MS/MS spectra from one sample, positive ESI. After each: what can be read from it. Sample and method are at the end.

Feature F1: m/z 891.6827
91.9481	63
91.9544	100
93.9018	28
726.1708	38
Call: Ion formula probably C55H96KO6+. This ion alone may not settle the call. Some main peaks are unassigned, so the spectrum may be mixed. Retention 1201 s. Energy setting: 27.5.

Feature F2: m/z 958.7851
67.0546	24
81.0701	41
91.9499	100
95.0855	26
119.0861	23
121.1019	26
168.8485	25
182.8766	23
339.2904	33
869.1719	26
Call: Ion formula probably C62H104NO6+. Some main peaks are unassigned, so the spectrum may be mixed. Retention 1201 s. Energy setting: 27.5.

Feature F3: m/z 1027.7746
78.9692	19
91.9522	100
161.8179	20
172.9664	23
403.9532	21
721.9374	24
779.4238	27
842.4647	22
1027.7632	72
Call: Ion formula probably C67H104NaO6+. This ion alone may not settle the call. Some main peaks are unassigned, so the spectrum may be mixed. Retention 1201 s. Energy setting: 27.5.

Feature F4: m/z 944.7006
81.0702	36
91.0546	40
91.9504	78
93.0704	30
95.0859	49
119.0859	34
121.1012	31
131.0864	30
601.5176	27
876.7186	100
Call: Small ions: 131.0864 C10H11+, 121.1012 C9H13+, 119.0859 C9H11+, 95.0859 C7H11+, 93.0704 C7H9+, 91.0546 C7H7+, 81.0702 C6H9+. Commonly read as 91.0546 (benzyl or tropylium), though other structures fit. Formula: undetermined. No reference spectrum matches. The spectrum may be mixed. Retention 1201 s. Energy setting: 27.5.

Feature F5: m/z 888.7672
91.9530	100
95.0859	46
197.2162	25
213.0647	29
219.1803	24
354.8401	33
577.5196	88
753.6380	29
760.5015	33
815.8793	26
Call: Ion formula probably C55H102NO7+. The call may need more than this one scan. Some main peaks are unassigned, so the spectrum may be mixed. Retention 1201 s. Energy setting: 27.5.

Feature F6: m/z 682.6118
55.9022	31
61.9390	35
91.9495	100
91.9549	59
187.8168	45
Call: Reads as inorganic or metal-containing ion. Confidence 0.65. Retention 1201 s. Energy setting: 27.5.

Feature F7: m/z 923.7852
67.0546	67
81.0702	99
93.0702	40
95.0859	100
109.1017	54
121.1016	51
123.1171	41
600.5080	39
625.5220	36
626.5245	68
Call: Ion formula probably C59H104NO6+. Retention 1203 s. Energy setting: 27.5.

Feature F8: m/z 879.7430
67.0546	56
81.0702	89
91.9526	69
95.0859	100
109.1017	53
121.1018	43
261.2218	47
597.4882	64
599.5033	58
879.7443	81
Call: Ion formula probably C57H99O6+. Confidence 0.84. Retention 1203 s. Energy setting: 27.5.
Peak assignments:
  879.7443 = C57H99O6+ precursor
  599.5033 = C39H67O4+
  597.4882 = C39H65O4+
  261.2218 = C18H29O+
  121.1018 = C9H13+
  109.1017 = C8H13+
  95.0859 = C7H11+
  81.0702 = C6H9+
  67.0546 = C5H7+

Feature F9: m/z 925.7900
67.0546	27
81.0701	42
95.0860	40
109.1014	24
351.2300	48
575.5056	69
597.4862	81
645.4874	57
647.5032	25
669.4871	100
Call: Ion formula C58H105N2O6+; adduct and structure open. This ion alone may not settle the call. Confidence 0.95. The spectrum may be mixed. Retention 1204 s. Energy setting: 27.5.
Peak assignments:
  647.5032 = C38H67N2O6+
  645.4874 = C38H65N2O6+
  351.2300 = C19H31N2O4+
  109.1014 = C8H13+
  95.0860 = C7H11+
  81.0701 = C6H9+
  67.0546 = C5H7+

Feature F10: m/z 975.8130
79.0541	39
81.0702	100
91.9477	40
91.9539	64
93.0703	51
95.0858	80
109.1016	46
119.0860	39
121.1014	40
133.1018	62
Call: Ion formula probably C62H107N2O6+. This ion alone may not settle the call. Confidence 0.76. Retention 1204 s. Energy setting: 27.5.
Peak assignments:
  133.1018 = C10H13+
  121.1014 = C9H13+
  119.0860 = C9H11+
  109.1016 = C8H13+
  95.0858 = C7H11+
  93.0703 = C7H9+
  81.0702 = C6H9+
  79.0541 = C6H7+

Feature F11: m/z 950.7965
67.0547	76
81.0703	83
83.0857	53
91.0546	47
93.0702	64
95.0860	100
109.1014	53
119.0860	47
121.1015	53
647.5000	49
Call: Small ions: 121.1015 C9H13+, 119.0860 C9H11+, 109.1014 C8H13+, 95.0860 C7H11+, 93.0702 C7H9+, 91.0546 C7H7+, 83.0857 C6H11+, 81.0703 C6H9+, 67.0547 C5H7+. Commonly read as 91.0546 (benzyl or tropylium), though other structures fit. Formula: undetermined. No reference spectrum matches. Retention 1204 s. Energy setting: 27.5.

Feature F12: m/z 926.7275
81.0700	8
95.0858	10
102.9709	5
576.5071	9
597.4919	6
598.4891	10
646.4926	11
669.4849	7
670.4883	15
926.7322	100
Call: Ion formula C59H98NaO6+; adduct and structure open. What was isolated is the M+1 isotope of that ion. Confidence 0.91. Retention 1206 s. Energy setting: 27.5.

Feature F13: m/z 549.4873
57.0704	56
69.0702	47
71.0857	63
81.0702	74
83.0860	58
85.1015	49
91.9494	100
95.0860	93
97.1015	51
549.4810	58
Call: Small ions: 97.1015 C7H13+, 95.0860 C7H11+, 85.1015 C6H13+, 83.0860 C6H11+, 81.0702 C6H9+, 71.0857 C5H11+, 69.0702 C5H9+, 57.0704 C4H9+. Formula: undetermined. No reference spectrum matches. Retention 1206 s. Energy setting: 27.5.

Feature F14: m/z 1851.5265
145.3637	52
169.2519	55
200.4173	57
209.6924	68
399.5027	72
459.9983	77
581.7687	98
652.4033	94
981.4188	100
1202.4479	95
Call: Ion formula probably C120H204NO12+. This ion alone may not settle the call. Some main peaks are unassigned, so the spectrum may be mixed. Retention 1206 s. Energy setting: 27.5.

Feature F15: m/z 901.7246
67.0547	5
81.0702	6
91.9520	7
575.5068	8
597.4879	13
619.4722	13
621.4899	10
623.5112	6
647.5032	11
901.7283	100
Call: Ion formula probably C57H98NaO6+. Retention 1208 s. Energy setting: 27.5.
Peak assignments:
  901.7283 = C57H98NaO6+ precursor
  81.0702 = C6H9+
  67.0547 = C5H7+

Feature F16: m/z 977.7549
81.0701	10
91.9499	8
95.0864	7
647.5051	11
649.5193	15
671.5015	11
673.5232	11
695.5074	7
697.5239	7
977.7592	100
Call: Ion formula probably C63H102NaO6+. Retention 1208 s. Energy setting: 27.5.
Peak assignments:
  977.7592 = C63H102NaO6+ precursor
  95.0864 = C7H11+
  81.0701 = C6H9+

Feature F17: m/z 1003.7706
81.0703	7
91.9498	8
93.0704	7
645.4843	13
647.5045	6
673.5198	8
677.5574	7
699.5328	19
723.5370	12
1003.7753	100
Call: Ion formula probably C65H104NaO6+. Retention 1208 s. Energy setting: 27.5.
Peak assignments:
  1003.7753 = C65H104NaO6+ precursor
  677.5574 = C45H73O4+
  645.4843 = C41H66NaO4+
  93.0704 = C7H9+
  81.0703 = C6H9+

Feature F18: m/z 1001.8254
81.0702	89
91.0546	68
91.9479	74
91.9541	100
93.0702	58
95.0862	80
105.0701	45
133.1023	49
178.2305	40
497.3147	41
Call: Ion formula probably C64H109N2O6+. This ion alone may not settle the call. Confidence 0.64. Retention 1208 s. Energy setting: 27.5.
Peak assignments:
  133.1023 = C10H13+
  105.0701 = C8H9+
  95.0862 = C7H11+
  93.0702 = C7H9+
  91.0546 = C7H7+
  81.0702 = C6H9+

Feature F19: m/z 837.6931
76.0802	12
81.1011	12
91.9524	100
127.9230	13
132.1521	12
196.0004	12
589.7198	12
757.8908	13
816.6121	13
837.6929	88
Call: Ion formula probably C52H94NaO6+. This ion alone may not settle the call. Some main peaks are unassigned, so the spectrum may be mixed. Retention 1209 s. Energy setting: 27.5.

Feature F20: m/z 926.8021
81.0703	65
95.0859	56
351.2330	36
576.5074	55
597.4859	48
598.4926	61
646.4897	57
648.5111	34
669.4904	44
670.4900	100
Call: Small ions: 95.0859 C7H11+, 81.0703 C6H9+. Formula: undetermined. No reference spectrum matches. The spectrum may be mixed. Retention 1209 s. Energy setting: 27.5.

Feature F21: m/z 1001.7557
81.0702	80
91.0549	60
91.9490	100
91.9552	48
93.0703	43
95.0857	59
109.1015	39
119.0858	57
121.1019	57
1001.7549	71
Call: Ion formula probably C65H102NaO6+. This ion alone may not settle the call. Confidence 0.78. The spectrum may be mixed. Retention 1209 s. Energy setting: 27.5.
Peak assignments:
  1001.7549 = C65H102NaO6+ precursor
  121.1019 = C9H13+
  119.0858 = C9H11+
  109.1015 = C8H13+
  95.0857 = C7H11+
  93.0703 = C7H9+
  91.0549 = C7H7+
  81.0702 = C6H9+

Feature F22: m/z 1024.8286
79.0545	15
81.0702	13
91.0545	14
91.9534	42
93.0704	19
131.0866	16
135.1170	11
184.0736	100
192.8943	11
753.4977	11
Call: Small ions: 135.1170 C10H15+, 131.0866 C10H11+, 93.0704 C7H9+, 91.0545 C7H7+, 81.0702 C6H9+, 79.0545 C6H7+. Formula: undetermined. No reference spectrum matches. Retention 1209 s. Energy setting: 27.5.

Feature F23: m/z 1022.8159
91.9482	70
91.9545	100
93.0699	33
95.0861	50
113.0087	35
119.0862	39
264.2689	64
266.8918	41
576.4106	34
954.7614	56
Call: Ion formula probably C67H108NO6+. Confidence 0.50. Retention 1209 s. Energy setting: 27.5.
Peak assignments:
  954.7614 = C62H100NO6+
  576.4106 = C37H54NO4+
  264.2689 = C18H34N+
  119.0862 = C9H11+
  113.0087 = CH5O6+
  95.0861 = C7H11+
  93.0699 = C7H9+

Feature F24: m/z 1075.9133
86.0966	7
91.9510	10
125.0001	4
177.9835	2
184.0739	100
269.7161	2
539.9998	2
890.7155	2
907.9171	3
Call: [M+H]+ of C65H123N2O7P; a weak lead is CCCCCC=CCC=CCCCCCCCCCCCC(=O)NC(COP(=O)([O-])OCC[N+](C)(C)C)C(C=CCCCCCCCCCCCCC)OC(=O)CCCCCCCCCC=CCCCCCCCC or something close to it. Confidence 0.51. Retention 1211 s. Energy setting: 27.5.
Peak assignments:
  184.0739 = C5H15NO4P+
  86.0966 = C5H12N+

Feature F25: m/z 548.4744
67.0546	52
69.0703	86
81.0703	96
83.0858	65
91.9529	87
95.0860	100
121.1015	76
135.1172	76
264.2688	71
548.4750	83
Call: Ion formula probably C35H63O4+. Retention 1211 s. Energy setting: 27.5.

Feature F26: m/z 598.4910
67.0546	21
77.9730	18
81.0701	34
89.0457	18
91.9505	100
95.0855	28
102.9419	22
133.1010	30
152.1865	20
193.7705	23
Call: Ion formula probably C39H65O4+. What was isolated is the M+1 isotope of that ion. Retention 1211 s. Energy setting: 27.5.

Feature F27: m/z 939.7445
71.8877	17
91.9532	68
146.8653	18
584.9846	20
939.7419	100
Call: Ion formula probably C60H100NaO6+. This ion alone may not settle the call. Some main peaks are unassigned, so the spectrum may be mixed. Retention 1212 s. Energy setting: 27.5.

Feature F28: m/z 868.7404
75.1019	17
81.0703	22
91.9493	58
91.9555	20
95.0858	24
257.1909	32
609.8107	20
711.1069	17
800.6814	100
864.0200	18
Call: Ion formula probably C55H98NO6+. Confidence 0.79. Retention 1212 s. Energy setting: 27.5.
Peak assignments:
  800.6814 = C50H90NO6+
  257.1909 = C18H25O+
  95.0858 = C7H11+
  81.0703 = C6H9+

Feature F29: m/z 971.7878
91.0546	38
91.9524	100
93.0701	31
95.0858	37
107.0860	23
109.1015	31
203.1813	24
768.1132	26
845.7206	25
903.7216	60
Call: Ion formula C63H104NO6+; adduct and structure open. What was isolated is the M+1 isotope of that ion. Confidence 0.91. Retention 1212 s. Energy setting: 27.5.

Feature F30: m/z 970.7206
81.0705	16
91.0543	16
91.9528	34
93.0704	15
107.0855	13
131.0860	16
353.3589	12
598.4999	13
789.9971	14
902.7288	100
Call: Small ions: 131.0860 C10H11+, 107.0855 C8H11+, 93.0704 C7H9+, 91.0543 C7H7+, 81.0705 C6H9+. Commonly read as 91.0543 (benzyl or tropylium), though other structures fit. Formula: undetermined. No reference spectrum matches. The spectrum may be mixed. Retention 1212 s. Energy setting: 27.5.

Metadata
Acquired on: Thermo Q Exactive Orbitrap
Study design: Mice on different diets (control, high-fat diet, linoleic acid-enriched diet) were treated with dimethyl fumarate or vehicle in an EAE model of multiple sclerosis. Plasma lipidomics tests how diet changes the response to dimethyl fumarate.
This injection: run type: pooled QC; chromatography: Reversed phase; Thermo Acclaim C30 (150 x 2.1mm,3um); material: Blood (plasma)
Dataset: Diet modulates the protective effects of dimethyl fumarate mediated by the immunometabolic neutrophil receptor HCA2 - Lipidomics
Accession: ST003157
